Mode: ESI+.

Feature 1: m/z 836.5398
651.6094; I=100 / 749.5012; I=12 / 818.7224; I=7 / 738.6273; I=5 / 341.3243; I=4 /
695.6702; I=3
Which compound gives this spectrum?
Tentatively the lipid PS 40:6 (C46H78NO10P, [M+H]+). A better scan would help confirm this. (p = 0.67). RT = 1490 s.
Fragment ions: 651.6094 C45H79O2+; 749.5012 C42H72NO8P+•

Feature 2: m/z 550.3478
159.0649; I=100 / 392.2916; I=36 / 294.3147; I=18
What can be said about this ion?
Tentatively CCCCCCCCCCCCC=COCC(COP(=O)(O)OCCNC(=O)CCCCC)OC(C)=O or a related isomer (C27H52NO8P, [M+H]+). Class: Glycerophospholipids. (p = 0.51). RT = 1499 s.
Fragment ions: 159.0649 C7H11O4+; 294.3147 C20H40N+; 392.2916 C20H43NO4P+

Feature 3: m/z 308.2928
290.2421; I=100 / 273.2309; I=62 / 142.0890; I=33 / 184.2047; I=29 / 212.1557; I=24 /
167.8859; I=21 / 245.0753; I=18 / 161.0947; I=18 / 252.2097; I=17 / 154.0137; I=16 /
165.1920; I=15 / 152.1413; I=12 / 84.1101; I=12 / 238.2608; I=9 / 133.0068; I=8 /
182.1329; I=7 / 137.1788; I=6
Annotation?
Tentative composition C20H38NO+. A better scan would help confirm this. Much of the strong signal is not assigned to this ion. RT = 1502 s

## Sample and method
Sample origin: Mus musculus
MS platform: LTQ Orbitrap Velos
Time: 1 days
Material: brain cortex
Extract: MPLEx chloroform/methanol, lipid phase
Strain: C57BL/6J
Treatment: mock (PBS)
Method: LC-MS/MS lipidomics, positive mode, C18 150 mm
Study: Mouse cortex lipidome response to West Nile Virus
